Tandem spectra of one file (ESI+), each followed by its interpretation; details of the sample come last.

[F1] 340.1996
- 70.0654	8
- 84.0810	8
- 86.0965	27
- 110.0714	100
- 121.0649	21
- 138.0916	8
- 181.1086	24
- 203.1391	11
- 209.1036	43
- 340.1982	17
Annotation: Likely formula C15H25N5O4 ([M+H]+, ion C15H26N5O4+). Class: Polypeptides. It comes off at 0.4 min.
Fragment ions: 340.1982 C15H26N5O4+ precursor; 209.1036 C9H13N4O2+; 203.1391 C9H19N2O3+; 181.1086 C8H13N4O+; 138.0916 C8H12NO+; 121.0649 C8H9O+; 110.0714 C5H8N3+; 86.0965 C5H12N+; 84.0810 C5H10N+; 70.0654 C4H8N+
Structure candidates for C15H25N5O4 [M+H]+, most likely first: CCC(C)C(NC(=O)C(Cc1cnc[nH]1)NC(=O)C(C)N)C(=O)O (0.09); CC(C)CC(NC(=O)C(Cc1cnc[nH]1)NC(=O)C(C)N)C(=O)O (0.04); something else (0.87)

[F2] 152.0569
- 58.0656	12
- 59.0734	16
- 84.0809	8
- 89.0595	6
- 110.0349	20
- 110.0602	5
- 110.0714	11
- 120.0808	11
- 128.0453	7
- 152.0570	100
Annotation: By mass alone: 110.0602 C6H8NO+, 110.0349 C4H4N3O+, 89.0595 C4H9O2+, 58.0656 C3H8N+. It comes off at 0.4 min.

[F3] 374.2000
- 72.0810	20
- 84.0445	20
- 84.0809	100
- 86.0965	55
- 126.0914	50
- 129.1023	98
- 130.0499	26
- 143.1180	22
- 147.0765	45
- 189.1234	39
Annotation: By mass alone: 147.0765 C5H11N2O3+, 143.1180 C7H15N2O+, 130.0499 C5H8NO3+, 129.1023 C6H13N2O+, 126.0914 C7H12NO+, 86.0965 C5H12N+, 84.0809 C5H10N+, 84.0445 C4H6NO+, 72.0810 C4H10N+. It comes off at 0.4 min.

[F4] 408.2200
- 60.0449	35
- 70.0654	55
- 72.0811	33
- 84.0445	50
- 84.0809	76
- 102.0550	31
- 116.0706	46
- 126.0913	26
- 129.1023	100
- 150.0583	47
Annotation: By mass alone: 129.1023 C6H13N2O+, 126.0913 C7H12NO+, 116.0706 C5H10NO2+, 102.0550 C4H8NO2+, 84.0809 C5H10N+, 84.0445 C4H6NO+, 72.0811 C4H10N+, 70.0654 C4H8N+, 60.0449 C2H6NO+. It comes off at 0.4 min.

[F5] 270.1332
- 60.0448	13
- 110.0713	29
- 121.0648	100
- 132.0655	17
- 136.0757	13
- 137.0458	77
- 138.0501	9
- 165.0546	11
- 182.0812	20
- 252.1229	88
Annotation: Likely formula C13H19NO5 ([M+H]+, ion C13H20NO5+). It comes off at 0.4 min.
Fragment ions: 252.1229 C13H18NO4+; 182.0812 C9H12NO3+; 165.0546 C9H9O3+; 136.0757 C8H10NO+; 132.0655 C5H10NO3+; 121.0648 C8H9O+; 60.0448 C2H6NO+

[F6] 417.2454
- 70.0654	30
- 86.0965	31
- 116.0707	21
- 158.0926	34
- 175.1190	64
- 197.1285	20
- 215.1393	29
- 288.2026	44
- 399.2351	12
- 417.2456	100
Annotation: [M+H]+ of C17H32N6O6; a weak lead is isoleucylglutamylarginine, CCC(C)C(N)C(=O)NC(CCC(=O)O)C(=O)NC(CCCN=C(N)N)C(=O)O or something close to it. Class: Polypeptides. It comes off at 0.4 min.
Fragment ions: 417.2456 C17H33N6O6+ precursor; 399.2351 C17H31N6O5+; 288.2026 C12H26N5O3+; 215.1393 C10H19N2O3+; 197.1285 C10H17N2O2+; 175.1190 C6H15N4O2+; 158.0926 C6H12N3O2+; 116.0707 C5H10NO2+; 86.0965 C5H12N+; 70.0654 C4H8N+

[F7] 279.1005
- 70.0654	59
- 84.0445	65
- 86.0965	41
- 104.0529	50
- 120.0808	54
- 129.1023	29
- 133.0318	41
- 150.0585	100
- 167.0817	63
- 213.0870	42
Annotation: [M+H]+ of C10H18N2O5S; a weak lead is Glu-Met, CSCCC(NC(=O)C(N)CCC(=O)O)C(=O)O or something close to it. Class: Carboxylic acids and derivatives. It comes off at 0.4 min.
Fragment ions: 213.0870 C9H13N2O4+; 167.0817 C8H11N2O2+; 150.0585 C5H12NO2S+; 133.0318 C5H9O2S+; 129.1023 C6H13N2O+; 120.0808 C8H10N+; 104.0529 C4H10NS+; 86.0965 C5H12N+; 84.0445 C4H6NO+; 70.0654 C4H8N+
Structure candidates for C10H18N2O5S [M+H]+, most likely first: Glu-Met, CSCCC(NC(=O)C(N)CCC(=O)O)C(=O)O (0.54); something else (0.46)

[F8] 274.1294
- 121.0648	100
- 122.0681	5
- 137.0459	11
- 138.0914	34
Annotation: Candidate ion formulas, none certain: C13H16N5O2+ 0.59; C13H24NOS2+ 0.37. If right, neutral C13H15N5O2, [M+H]+. If C13H16N5O2+: fragments: 138.0914 C8H12NO+, 137.0459 C5H5N4O+, 121.0648 C8H9O+. It comes off at 0.4 min.

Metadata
Species: Homo sapiens
Mass spectrometer: Q Exactive
Preparation in this study: Stool (about 30 mg) extracted; C18 reversed-phase LC-MS/MS, positive mode, Q Exactive; 5 µL injection.
Method: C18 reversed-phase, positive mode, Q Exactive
Material: feces
Clinical group: inflammatory bowel disease
Dataset: SEED - Hyperbaric
Accession: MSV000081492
